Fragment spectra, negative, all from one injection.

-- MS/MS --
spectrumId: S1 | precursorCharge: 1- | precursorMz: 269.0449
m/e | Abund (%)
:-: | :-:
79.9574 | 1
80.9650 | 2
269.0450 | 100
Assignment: Ion formula C15H9O5-; adduct and structure open. May be an in-source fragment. RT = 4.0 min Collision energy 30.

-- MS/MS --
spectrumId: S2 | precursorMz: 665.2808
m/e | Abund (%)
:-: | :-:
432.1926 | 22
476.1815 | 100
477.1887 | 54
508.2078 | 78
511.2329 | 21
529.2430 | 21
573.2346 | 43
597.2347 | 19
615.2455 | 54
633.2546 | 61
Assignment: Neutral losses: CH4O to 633.2546. Candidate ion formulas, none certain: C34H41N4O10-, score 0.19. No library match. RT = 3.8 min Collision energy 30.

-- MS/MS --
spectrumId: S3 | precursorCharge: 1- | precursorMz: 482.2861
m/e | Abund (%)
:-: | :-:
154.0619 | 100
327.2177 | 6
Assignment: Ion formula probably C24H40N3O7-. RT = 3.8 min Collision energy 30.
Peaks: 154.0619 C6H8N3O2- | 327.2177 C18H31O5-

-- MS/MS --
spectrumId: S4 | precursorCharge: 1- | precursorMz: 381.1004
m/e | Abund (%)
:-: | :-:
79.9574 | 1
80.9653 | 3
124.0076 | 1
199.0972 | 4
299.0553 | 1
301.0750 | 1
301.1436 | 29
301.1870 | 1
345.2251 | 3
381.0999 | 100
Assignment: Likely formula C18H22O7S ([M-H]-, ion C18H21O7S-). RT = 3.9 min Collision energy 30.
Peaks: 80.9653 HO3S- | 199.0972 C10H15O4- | 299.0553 C16H11O6- loss of C2H10OS | 301.0750 C13H17O6S- loss of C5H4O | 301.1436 C18H21O4- loss of SO3 | 381.0999 C18H21O7S- (precursor)

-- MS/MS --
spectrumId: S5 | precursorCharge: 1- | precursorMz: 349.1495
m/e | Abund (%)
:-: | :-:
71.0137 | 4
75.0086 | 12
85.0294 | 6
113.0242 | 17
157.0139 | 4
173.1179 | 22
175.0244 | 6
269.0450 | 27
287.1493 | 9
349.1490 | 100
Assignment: Ion formula C15H25O9-; adduct and structure open. RT = 3.7 min Collision energy 30.
Peaks: 71.0137 C3H3O2- | 75.0086 C2H3O3- | 85.0294 C4H5O2- | 113.0242 C5H5O3- | 157.0139 C6H5O5- | 173.1179 C9H17O3- | 175.0244 C6H7O6- | 287.1493 C14H23O6- loss of CH2O3 | 349.1490 C15H25O9- (precursor)

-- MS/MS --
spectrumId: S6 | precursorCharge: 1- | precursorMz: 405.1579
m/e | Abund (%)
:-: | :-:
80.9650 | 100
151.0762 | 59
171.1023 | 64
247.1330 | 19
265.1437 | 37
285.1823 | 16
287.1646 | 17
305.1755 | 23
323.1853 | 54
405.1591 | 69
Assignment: Small ions: 171.1023 C9H15O3-, 151.0762 C9H11O2-. Candidate ion formulas, none certain: C18H29O8S-, score 0.41. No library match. RT = 3.8 min Collision energy 30.

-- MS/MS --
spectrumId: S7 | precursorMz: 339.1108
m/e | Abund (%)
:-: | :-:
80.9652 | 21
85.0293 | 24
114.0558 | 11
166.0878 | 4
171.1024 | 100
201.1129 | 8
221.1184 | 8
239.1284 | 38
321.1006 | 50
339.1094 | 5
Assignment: Ion formula probably C13H23O8S-. Another ion of the same compound would help confirm this. RT = 3.7 min Collision energy 30.
Peaks: 80.9652 HO3S- | 85.0293 C4H5O2- | 171.1024 C9H15O3- | 201.1129 C10H17O4- | 239.1284 C13H19O4- loss of H4O4S | 321.1006 C13H21O7S- loss of H2O | 339.1094 C13H23O8S- (precursor)

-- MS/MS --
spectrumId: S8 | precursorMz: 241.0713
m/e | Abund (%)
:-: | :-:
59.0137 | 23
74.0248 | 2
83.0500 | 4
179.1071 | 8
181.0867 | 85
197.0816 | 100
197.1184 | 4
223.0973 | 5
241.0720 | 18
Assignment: Likely formula C11H14O6 ([M-H]-, ion C11H13O6-). The spectrum may be mixed. RT = 3.7 min Collision energy 30.
Peaks: 59.0137 C2H3O2- | 83.0500 C5H7O- | 197.0816 C10H13O4- loss of CO2 | 241.0720 C11H13O6- (precursor)

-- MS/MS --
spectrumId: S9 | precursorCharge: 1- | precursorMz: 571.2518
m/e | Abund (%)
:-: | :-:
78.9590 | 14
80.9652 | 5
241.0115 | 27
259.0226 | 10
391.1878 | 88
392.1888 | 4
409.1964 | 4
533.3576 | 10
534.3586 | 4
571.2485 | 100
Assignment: Ion formula probably C24H44O13P-. RT = 3.9 min Collision energy 30.
Peaks: 78.9590 O3P- | 241.0115 C6H10O8P- | 259.0226 C6H12O9P- | 391.1878 C18H32O7P- | 571.2485 C24H44O13P- (precursor)

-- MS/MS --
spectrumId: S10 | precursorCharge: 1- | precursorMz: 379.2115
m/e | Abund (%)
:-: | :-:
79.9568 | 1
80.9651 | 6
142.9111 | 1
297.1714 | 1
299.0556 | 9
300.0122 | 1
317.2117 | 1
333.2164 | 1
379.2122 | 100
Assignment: Ion formula probably C21H31O6-. This scan alone may not settle the call. RT = 3.8 min Collision energy 30.

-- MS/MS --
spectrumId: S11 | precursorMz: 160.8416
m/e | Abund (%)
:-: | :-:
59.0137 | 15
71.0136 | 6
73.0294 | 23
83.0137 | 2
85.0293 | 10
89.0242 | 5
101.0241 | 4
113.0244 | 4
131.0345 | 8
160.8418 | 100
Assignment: Formula: undetermined. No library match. The spectrum may be mixed. RT = 4.0 min Collision energy 30.

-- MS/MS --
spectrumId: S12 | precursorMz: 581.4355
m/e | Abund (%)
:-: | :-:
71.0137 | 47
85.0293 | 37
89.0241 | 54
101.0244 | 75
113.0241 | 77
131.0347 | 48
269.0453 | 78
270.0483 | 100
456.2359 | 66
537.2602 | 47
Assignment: Small ions: 131.0347 C5H7O4-, 113.0241 C5H5O3-, 101.0244 C4H5O3-, 89.0241 C3H5O3-, 85.0293 C4H5O2-, 71.0137 C3H3O2-. Formula: undetermined. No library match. The spectrum may be mixed. RT = 3.9 min Collision energy 30.

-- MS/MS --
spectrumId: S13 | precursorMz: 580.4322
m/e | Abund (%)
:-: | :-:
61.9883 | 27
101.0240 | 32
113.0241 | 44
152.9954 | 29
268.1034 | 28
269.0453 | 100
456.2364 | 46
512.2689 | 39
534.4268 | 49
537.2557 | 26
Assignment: Neutral losses: CH2O2 to 534.4268. Small ions: 113.0241 C5H5O3-, 101.0240 C4H5O3-. Formula: undetermined. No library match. RT = 3.9 min Collision energy 30.

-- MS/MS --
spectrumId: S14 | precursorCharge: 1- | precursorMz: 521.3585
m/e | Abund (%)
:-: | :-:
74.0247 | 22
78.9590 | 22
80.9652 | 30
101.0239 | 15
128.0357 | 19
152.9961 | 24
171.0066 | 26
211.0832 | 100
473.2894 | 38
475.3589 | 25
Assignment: Small ions: 101.0239 C4H5O3-, 74.0247 C2H4NO2-. Formula: undetermined. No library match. RT = 4.0 min Collision energy 30.

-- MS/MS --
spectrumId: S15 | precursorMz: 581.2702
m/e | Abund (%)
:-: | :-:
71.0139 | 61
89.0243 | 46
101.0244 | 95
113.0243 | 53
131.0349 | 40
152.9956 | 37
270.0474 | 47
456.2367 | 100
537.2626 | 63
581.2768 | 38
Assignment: Likely multiply charged ion. Another ion of the same compound would help confirm this. The spectrum may be mixed. RT = 3.9 min Collision energy 30.

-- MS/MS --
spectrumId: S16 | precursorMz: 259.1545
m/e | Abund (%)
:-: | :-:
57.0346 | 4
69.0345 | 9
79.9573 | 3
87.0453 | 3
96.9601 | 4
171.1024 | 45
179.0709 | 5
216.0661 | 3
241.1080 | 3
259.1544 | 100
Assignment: Ion formula probably C13H23O5-. This scan alone may not settle the call. RT = 3.7 min Collision energy 30.
Peaks: 57.0346 C3H5O- | 69.0345 C4H5O- | 87.0453 C4H7O2- | 171.1024 C9H15O3- loss of C4H8O2 | 179.0709 C10H11O3- loss of C3H12O2 | 259.1544 C13H23O5- (precursor)

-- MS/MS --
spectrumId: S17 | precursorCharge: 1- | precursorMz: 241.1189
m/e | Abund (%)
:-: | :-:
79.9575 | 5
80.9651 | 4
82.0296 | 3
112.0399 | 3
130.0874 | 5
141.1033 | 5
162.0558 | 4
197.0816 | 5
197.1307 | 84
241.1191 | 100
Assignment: Ion formula C11H17N2O4-; adduct and structure open. May be an in-source fragment. RT = 3.5 min Collision energy 30.

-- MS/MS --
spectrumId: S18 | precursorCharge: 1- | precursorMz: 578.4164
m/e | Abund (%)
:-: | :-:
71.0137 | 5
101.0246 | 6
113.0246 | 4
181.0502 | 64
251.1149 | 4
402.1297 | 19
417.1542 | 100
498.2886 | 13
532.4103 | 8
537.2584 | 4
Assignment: Small ions: 101.0246 C4H5O3-, 71.0137 C3H3O2-. Formula: undetermined. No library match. RT = 3.8 min Collision energy 30.

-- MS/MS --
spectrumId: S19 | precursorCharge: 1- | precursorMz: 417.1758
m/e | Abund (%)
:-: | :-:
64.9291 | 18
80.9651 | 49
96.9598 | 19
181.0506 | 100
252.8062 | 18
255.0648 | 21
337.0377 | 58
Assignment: Ion formula probably C19H29O10-. Another ion of the same compound would help confirm this. Some main peaks are unassigned, so the spectrum may be mixed. RT = 3.8 min Collision energy 30.

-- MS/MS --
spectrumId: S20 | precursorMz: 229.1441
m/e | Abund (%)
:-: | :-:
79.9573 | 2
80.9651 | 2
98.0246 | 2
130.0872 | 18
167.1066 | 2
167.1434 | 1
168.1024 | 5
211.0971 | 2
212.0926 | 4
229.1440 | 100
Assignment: Ion formula C12H21O4-; adduct and structure open. RT = 3.6 min Collision energy 30.

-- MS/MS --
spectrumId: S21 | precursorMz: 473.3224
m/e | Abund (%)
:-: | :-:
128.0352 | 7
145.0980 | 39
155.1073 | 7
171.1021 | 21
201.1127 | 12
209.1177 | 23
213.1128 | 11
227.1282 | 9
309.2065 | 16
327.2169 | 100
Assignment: Candidate ion formulas, none certain: C24H45N2O7-, score 0.83. If right, neutral C24H46N2O7, [M-H]-. If C24H45N2O7-: assigned ions: 327.2169 C18H31O5-, 309.2065 C18H29O4-, 227.1282 C12H19O4-, 213.1128 C11H17O4-, 209.1177 C12H17O3-, 201.1127 C10H17O4-, 171.1021 C9H15O3-, 155.1073 C9H15O2-, 145.0980 C6H13N2O2-, 128.0352 C5H6NO3-. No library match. RT = 3.8 min Collision energy 30.

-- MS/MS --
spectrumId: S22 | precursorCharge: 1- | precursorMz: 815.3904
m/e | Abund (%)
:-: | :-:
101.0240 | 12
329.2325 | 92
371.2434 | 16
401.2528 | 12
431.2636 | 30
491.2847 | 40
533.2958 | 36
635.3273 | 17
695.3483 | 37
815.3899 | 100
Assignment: Likely formula C36H64O20 ([M-H]-, ion C36H63O20-). RT = 4.0 min Collision energy 30.
Peaks: 101.0240 C4H5O3- | 329.2325 C18H33O5- | 371.2434 C20H35O6- | 401.2528 C21H37O7- | 431.2636 C22H39O8- | 491.2847 C24H43O10- | 533.2958 C26H45O11- | 635.3273 C30H51O14- | 695.3483 C32H55O16- | 815.3899 C36H63O20- (precursor)

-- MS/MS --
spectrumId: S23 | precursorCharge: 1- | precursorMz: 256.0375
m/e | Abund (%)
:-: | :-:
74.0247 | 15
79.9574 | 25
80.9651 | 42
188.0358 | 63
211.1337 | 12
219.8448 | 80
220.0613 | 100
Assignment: Likely formula C11H11NO4 ([M+Cl]-, ion C11H11ClNO4-). Another ion of the same compound would help confirm this. RT = 3.8 min Collision energy 30.
Peaks: 74.0247 C2H4NO2- | 188.0358 C10H6NO3- loss of CH5ClO | 220.0613 C11H10NO4- loss of HCl

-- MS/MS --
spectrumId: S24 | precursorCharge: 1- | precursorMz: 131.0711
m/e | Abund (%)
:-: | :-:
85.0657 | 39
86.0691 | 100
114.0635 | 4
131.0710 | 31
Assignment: Ion formula C6H11O3-; adduct and structure open. Some main peaks are unassigned, so the spectrum may be mixed. RT = 3.7 min Collision energy 30.

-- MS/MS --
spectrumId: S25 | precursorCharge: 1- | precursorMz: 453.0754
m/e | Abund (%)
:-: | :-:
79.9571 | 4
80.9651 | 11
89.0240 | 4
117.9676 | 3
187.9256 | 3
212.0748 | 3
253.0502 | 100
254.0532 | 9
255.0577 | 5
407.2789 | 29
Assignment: Candidate ion formulas, none certain: C22H17N2O7S-, score 0.34. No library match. RT = 3.5 min Collision energy 30.

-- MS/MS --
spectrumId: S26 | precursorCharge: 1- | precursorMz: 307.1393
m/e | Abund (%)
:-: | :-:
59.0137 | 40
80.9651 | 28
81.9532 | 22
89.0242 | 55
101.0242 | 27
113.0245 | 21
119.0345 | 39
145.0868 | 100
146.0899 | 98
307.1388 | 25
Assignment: Likely formula C13H24O8 ([M-H]-, ion C13H23O8-). RT = 3.6 min Collision energy 30.
Peaks: 59.0137 C2H3O2- | 89.0242 C3H5O3- | 101.0242 C4H5O3- | 113.0245 C5H5O3- | 119.0345 C4H7O4- | 145.0868 C7H13O3- | 307.1388 C13H23O8- (precursor)

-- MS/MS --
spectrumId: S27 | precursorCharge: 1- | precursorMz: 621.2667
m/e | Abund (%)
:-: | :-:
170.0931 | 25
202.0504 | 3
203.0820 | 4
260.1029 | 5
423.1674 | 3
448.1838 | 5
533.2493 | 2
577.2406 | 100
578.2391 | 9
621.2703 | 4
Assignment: Small ions: 170.0931 C7H12N3O2-. Candidate ion formulas, none certain: C31H37N6O8-, score 0.18. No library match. RT = 3.8 min Collision energy 30.

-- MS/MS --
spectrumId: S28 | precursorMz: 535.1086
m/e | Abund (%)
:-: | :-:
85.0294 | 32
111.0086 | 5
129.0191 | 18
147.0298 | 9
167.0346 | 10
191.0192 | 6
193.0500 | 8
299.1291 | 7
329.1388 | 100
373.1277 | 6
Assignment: Likely formula C24H24O14 ([M-H]-, ion C24H23O14-). The spectrum may be mixed. RT = 3.6 min Collision energy 30.

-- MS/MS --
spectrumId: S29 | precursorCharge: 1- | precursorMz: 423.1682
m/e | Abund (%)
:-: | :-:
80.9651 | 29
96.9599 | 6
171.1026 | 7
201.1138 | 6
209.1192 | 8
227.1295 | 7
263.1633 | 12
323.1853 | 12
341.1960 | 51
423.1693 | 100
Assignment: Small ions: 171.1026 C9H15O3-. Formula: undetermined. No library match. RT = 3.8 min Collision energy 30.

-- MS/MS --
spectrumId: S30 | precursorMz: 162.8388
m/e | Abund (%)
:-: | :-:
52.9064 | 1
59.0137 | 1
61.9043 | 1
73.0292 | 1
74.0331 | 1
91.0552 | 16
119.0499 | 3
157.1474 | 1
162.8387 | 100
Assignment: Formula: undetermined. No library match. RT = 3.8 min Collision energy 30.

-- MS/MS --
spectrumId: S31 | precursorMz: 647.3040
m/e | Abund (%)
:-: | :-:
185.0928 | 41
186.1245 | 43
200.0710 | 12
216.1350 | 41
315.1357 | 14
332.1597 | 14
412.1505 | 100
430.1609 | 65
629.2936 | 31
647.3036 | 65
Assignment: Neutral losses: H2O to 629.2936. Formula: undetermined. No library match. RT = 3.6 min Collision energy 30.

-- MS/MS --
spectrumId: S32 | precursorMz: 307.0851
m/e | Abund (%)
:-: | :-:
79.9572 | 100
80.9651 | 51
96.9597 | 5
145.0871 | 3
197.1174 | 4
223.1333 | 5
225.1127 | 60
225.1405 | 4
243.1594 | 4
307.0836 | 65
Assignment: Ion formula C12H19O7S-; adduct and structure open. This scan alone may not settle the call. The spectrum may be mixed. RT = 3.7 min Collision energy 30.
Peaks: 80.9651 HO3S- | 96.9597 HO4S- | 225.1127 C12H17O4- loss of H2O3S | 307.0836 C12H19O7S- (precursor)

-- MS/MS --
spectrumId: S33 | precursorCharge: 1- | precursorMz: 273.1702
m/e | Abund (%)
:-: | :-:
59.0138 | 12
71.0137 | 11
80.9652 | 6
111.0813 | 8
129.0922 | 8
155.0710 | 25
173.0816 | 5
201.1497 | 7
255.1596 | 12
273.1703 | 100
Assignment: A weak lead: FA 14:1;O3, C14H26O5, [M-H]-. RT = 3.9 min Collision energy 30.
Peaks: 59.0138 C2H3O2- | 71.0137 C3H3O2- | 111.0813 C7H11O- | 129.0922 C7H13O2- | 155.0710 C8H11O3- | 173.0816 C8H13O4- | 201.1497 C11H21O3- loss of C3H4O2 | 255.1596 C14H23O4- loss of H2O | 273.1703 C14H25O5- (precursor)

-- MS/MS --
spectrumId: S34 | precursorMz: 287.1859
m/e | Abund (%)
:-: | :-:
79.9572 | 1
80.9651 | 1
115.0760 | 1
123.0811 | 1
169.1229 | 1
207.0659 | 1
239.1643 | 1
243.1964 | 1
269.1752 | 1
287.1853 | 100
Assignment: Likely formula C15H28O5 ([M-H]-, ion C15H27O5-). RT = 3.6 min Collision energy 30.
Peaks: 115.0760 C6H11O2- | 123.0811 C8H11O- | 169.1229 C10H17O2- | 239.1643 C14H23O3- loss of CH4O2 | 243.1964 C14H27O3- loss of CO2 | 269.1752 C15H25O4- loss of H2O | 287.1853 C15H27O5- (precursor)

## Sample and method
Species: Mus musculus
Acquired on: Thermo Orbitrap Exploris 120
Preparation in this study: Ileal contents extracted with 80% methanol-water by vortex and ultrasonication at low temperature; ACQUITY UPLC HSS T3 column; Thermo Orbitrap Exploris 120, DDA, positive and negative HESI modes; QC injected periodically.
This injection: treatment: sodium fluoride (gavage); strain: C57BL/6J; time: 8 weeks; extract: 80% methanol-water; dose: 24 mg/kg; material: ileal contents
Data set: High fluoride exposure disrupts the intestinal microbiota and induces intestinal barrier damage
